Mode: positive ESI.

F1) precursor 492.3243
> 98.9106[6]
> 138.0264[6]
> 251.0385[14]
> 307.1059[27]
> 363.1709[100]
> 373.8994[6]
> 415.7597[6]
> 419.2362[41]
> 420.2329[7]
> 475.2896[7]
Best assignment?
Best ion formula, uncertain: C28H47NO4P+. This ion alone may not settle the call. (p = 0.74). It comes off at 19.5 min.
Assigned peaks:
419.2362 C24H36O4P+ (loss of C4H11N)
363.1709 C20H28O4P+

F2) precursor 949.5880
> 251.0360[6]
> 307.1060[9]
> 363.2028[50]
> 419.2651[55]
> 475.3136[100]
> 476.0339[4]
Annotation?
Best ion formula, uncertain: C56H87O8P2+. A better scan would help confirm this. It comes off at 19.5 min.

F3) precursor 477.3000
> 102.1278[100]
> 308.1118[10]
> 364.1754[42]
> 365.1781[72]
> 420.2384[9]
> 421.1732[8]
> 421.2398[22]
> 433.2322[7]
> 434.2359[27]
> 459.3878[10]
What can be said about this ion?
Losses from the precursor: C4H8 to 421.2398. By mass alone: 102.1278 C6H16N+. It comes off at 19.5 min.

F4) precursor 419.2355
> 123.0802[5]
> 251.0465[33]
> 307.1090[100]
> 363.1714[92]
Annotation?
Tentatively CC(C)(C)c1ccc(OP(=O)(O)Oc2ccccc2C(C)(C)C)c(C(C)(C)C)c1 or a related isomer (C24H35O4P, [M+H]+). Likely class: Organic phosphoric acids and derivatives. (p = 0.50). It comes off at 19.6 min.
Structure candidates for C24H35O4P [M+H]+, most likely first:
CC(C)(C)c1ccc(OP(=O)(O)Oc2ccccc2C(C)(C)C)c(C(C)(C)C)c1: 13%
CC(C)(C)c1ccc(OP(=O)(O)Oc2ccc(C(C)(C)C)cc2C(C)(C)C)cc1 (in silico): 5%
something else: 82%
Assigned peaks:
363.1714 C20H28O4P+ (loss of C4H8)
307.1090 C16H20O4P+
251.0465 C12H12O4P+
123.0802 C8H11O+

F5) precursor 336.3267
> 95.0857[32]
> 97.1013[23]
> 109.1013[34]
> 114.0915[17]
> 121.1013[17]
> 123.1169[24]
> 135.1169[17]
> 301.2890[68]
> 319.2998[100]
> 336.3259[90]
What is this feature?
Tentatively the lipid FA 22:2 amide (C22H41NO, [M+H]+). (p = 0.81). It comes off at 19.6 min.
Assigned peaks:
336.3259 C22H42NO+ precursor
319.2998 C22H39O+ (loss of NH3)
301.2890 C22H37+ (loss of H2O + NH3)
135.1169 C10H15+
123.1169 C9H15+
121.1013 C9H13+
114.0915 C6H12NO+
109.1013 C8H13+
97.1013 C7H13+
95.0857 C7H11+

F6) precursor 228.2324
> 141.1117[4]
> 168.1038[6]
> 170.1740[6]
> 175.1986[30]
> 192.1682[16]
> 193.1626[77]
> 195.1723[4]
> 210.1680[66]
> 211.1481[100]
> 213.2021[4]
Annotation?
Best ion formula, uncertain: C14H30NO+. A better scan would help confirm this. Some main peaks are unassigned, so the spectrum may be mixed. It comes off at 19.7 min.

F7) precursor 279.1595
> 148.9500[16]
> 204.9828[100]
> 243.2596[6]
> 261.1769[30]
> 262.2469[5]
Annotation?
Composition C16H23O4+; not identified further. A better scan would help confirm this. Some main peaks are unassigned, so the spectrum may be mixed. It comes off at 19.7 min.

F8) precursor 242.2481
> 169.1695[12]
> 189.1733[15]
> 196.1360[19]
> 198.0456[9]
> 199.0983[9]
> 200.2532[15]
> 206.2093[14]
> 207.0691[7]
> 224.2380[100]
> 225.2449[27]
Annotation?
C15H32NO+; most likely C15H31NO as [M+H]+. No structure assigned. (p = 0.74). It comes off at 19.8 min.
Assigned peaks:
224.2380 C15H30N+ (loss of H2O)

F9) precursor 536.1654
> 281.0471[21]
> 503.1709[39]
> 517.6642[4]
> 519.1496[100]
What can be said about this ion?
Likely siloxane background ion. A better scan would help confirm this. (p = 0.93). It comes off at 19.9 min.

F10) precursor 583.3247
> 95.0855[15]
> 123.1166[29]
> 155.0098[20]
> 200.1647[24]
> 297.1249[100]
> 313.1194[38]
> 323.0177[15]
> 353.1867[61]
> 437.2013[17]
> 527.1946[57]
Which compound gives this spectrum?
By mass alone: 123.1166 C9H15+, 95.0855 C7H11+. It comes off at 20.1 min.

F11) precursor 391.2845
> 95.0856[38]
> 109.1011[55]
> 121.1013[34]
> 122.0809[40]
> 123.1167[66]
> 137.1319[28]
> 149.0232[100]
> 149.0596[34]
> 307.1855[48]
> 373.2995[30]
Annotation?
Best ion formula, uncertain: C24H39O4+. (p = 0.81). It comes off at 20.1 min.
Assigned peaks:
149.0596 C9H9O2+
149.0232 C8H5O3+
137.1319 C10H17+
123.1167 C9H15+
121.1013 C9H13+
109.1011 C8H13+
95.0856 C7H11+

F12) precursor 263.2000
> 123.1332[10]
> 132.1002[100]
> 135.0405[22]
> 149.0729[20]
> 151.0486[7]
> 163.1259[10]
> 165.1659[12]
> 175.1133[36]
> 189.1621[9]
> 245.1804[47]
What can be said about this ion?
Composition C17H27O2+; not identified further. A better scan would help confirm this. Some main peaks are unassigned, so the spectrum may be mixed. It comes off at 20.2 min.

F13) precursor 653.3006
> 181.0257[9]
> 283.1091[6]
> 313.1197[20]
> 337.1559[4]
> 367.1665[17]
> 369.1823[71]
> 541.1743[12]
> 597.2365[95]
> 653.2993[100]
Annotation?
Best ion formula, uncertain: C33H51O9P2+. (p = 0.58). It comes off at 20.3 min.
Assigned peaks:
653.2993 C33H51O9P2+ precursor
597.2365 C29H43O9P2+ (loss of C4H8)
541.1743 C25H35O9P2+
369.1823 C19H30O5P+
313.1197 C15H22O5P+
283.1091 C14H20O4P+
181.0257 C5H10O5P+

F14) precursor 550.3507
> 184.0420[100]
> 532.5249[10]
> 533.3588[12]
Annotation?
Best ion formula, uncertain: C27H53NO8P+. A better scan would help confirm this. It comes off at 20.4 min.

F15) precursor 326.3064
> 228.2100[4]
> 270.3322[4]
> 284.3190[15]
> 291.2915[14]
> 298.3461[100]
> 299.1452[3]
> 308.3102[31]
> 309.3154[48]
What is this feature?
Composition C20H40NO2+; not identified further. A better scan would help confirm this. Some main peaks are unassigned, so the spectrum may be mixed. It comes off at 20.5 min.

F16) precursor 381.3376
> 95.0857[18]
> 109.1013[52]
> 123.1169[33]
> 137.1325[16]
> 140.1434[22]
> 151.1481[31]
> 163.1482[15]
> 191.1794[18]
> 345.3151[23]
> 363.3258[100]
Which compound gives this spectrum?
C24H45O3+; most likely C24H44O3 as [M+H]+. No structure assigned. (p = 0.81). It comes off at 20.5 min.
Assigned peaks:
363.3258 C24H43O2+ (loss of H2O)
345.3151 C24H41O+ (loss of 2 H2O)
191.1794 C14H23+
163.1482 C12H19+
151.1481 C11H19+
137.1325 C10H17+
123.1169 C9H15+
109.1013 C8H13+
95.0857 C7H11+

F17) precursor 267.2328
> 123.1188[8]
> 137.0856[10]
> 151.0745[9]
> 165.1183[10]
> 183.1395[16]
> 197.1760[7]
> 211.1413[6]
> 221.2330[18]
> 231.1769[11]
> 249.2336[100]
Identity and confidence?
Best ion formula, uncertain: C17H31O2+. A better scan would help confirm this. Some main peaks are unassigned, so the spectrum may be mixed. It comes off at 20.5 min.

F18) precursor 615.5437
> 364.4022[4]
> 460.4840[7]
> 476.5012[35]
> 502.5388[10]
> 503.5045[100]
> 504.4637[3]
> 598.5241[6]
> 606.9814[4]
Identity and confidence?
Likely inorganic or metal-containing ion. A better scan would help confirm this. (p = 0.78). It comes off at 20.6 min.

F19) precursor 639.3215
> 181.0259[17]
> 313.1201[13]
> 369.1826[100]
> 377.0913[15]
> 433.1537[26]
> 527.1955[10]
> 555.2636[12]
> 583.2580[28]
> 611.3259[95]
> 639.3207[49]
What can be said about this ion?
Losses from the precursor: CO to 611.3259, C4H8 to 583.2580. It comes off at 20.6 min.

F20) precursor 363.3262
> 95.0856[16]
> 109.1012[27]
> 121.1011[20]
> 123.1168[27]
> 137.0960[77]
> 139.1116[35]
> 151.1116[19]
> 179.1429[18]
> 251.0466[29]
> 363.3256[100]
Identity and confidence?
Best ion formula, uncertain: C24H43O2+. (p = 0.81). It comes off at 20.6 min.
Assigned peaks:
363.3256 C24H43O2+ precursor
179.1429 C12H19O+
151.1116 C10H15O+
139.1116 C9H15O+
137.0960 C9H13O+
123.1168 C9H15+
121.1011 C9H13+
109.1012 C8H13+
95.0856 C7H11+

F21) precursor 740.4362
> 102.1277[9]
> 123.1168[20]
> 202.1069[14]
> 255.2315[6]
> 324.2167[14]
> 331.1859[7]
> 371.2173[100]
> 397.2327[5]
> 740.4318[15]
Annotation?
By mass alone: 123.1168 C9H15+, 102.1277 C6H16N+. Formula candidates: C42H62NO10+ 0.20; C40H63NNaO10+ 0.14. It comes off at 20.7 min.

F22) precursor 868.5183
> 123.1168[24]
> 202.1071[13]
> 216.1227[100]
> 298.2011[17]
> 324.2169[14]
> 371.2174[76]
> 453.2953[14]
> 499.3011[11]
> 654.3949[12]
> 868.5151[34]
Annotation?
By mass alone: 123.1168 C9H15+. It comes off at 20.7 min.

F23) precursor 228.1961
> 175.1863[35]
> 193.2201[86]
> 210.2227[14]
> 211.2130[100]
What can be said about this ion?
Composition C13H26NO2+; not identified further. A better scan would help confirm this. Some main peaks are unassigned, so the spectrum may be mixed. It comes off at 20.9 min.

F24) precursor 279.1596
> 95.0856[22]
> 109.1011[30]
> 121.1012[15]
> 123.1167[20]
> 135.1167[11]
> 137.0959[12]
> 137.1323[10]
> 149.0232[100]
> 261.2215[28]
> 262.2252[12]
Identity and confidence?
C16H23O4+; most likely C16H22O4 as [M+H]+. No structure assigned. Likely class: Benzene and substituted derivatives. (p = 0.96). It comes off at 20.9 min.
Structure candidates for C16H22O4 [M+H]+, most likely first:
Dibutyl phthalate, CCCCOC(=O)c1ccccc1C(=O)OCCCC: 20%
Diisobutyl phthalate, CC(C)COC(=O)c1ccccc1C(=O)OCC(C)C: 11%
MEHP, CCCCC(CC)COC(=O)c1ccccc1C(=O)O: 6%
Octyl hydrogen phthalate, CCCCCCCCOC(=O)c1ccccc1C(=O)O: 4%
something else: 59%
Assigned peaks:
149.0232 C8H5O3+
137.1323 C10H17+
137.0959 C9H13O+
135.1167 C10H15+
123.1167 C9H15+
121.1012 C9H13+
109.1011 C8H13+
95.0856 C7H11+

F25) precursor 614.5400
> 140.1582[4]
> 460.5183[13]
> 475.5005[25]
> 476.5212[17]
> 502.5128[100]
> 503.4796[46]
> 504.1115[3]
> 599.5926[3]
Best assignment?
Likely inorganic or metal-containing ion. A better scan would help confirm this. (p = 0.63). It comes off at 20.9 min.

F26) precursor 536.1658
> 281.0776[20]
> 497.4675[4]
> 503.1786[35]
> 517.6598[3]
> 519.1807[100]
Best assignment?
Likely siloxane background ion. A better scan would help confirm this. (p = 0.93). It comes off at 21.2 min.

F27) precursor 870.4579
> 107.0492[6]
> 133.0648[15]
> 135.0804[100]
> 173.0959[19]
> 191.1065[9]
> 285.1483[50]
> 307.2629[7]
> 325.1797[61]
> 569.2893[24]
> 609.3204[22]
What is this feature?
C54H64NO9+; most likely C54H60O9 as [M+NH4]+. No structure assigned. Likely class: Benzene and substituted derivatives. (p = 0.82). It comes off at 21.2 min.
Structure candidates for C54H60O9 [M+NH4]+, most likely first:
CC1(C)c2ccc(cc2)OCC(O)COc2ccc(cc2)C(C)(C)c2ccc(cc2)OCC(O)COc2ccc(cc2)C(C)(C)c2ccc(cc2)OCC(O)COc2ccc1cc2: 16%
CC(C)(c1ccc(O)cc1)c1ccc(OCC(O)COc2ccc(C(C)(C)c3ccc(OCC(O)COc4ccc(C(C)(C)c5ccc(OCC6CO6)cc5)cc4)cc3)cc2)cc1 (in silico): 6%
C=C(C)c1ccccc1OCC(O)COc1ccc(C(C)(C)c2ccc(OCC(O)COc3ccc(C(C)(C)c4ccc(OCC(O)COc5ccccc5)cc4)cc3)cc2)cc1 (in silico): 3%
something else: 75%
Assigned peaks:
609.3204 C39H45O6+
569.2893 C36H41O6+
325.1797 C21H25O3+
307.2629 C20H35O2+
285.1483 C18H21O3+
191.1065 C12H15O2+
173.0959 C12H13O+
135.0804 C9H11O+
133.0648 C9H9O+
107.0492 C7H7O+

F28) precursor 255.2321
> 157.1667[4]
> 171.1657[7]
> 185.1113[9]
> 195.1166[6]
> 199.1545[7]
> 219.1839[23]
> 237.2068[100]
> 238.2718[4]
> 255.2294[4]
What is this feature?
Composition C16H31O2+; not identified further. A better scan would help confirm this. Some main peaks are unassigned, so the spectrum may be mixed. It comes off at 21.4 min.

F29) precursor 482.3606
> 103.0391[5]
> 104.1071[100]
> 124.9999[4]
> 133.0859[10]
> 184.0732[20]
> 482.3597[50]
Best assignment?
Tentatively the lipid LPC O-16:0 (C24H52NO6P, [M+H]+). (p = 0.66). It comes off at 21.4 min.
Assigned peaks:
482.3597 C24H53NO6P+ precursor
184.0732 C5H15NO4P+
124.9999 C2H6O4P+
104.1071 C5H14NO+
103.0391 C4H7O3+

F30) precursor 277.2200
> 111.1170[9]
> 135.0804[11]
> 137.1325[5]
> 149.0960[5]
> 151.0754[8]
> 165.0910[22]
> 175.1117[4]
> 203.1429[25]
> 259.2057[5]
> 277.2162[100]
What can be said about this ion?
No annotation. It comes off at 21.4 min.

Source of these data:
Source: Homo sapiens
Instrument: LTQ Orbitrap Velos
Treatment: mock infection (control)
Method: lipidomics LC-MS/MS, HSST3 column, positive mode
Time: 36 h
Material: primary lung fibroblasts
Project: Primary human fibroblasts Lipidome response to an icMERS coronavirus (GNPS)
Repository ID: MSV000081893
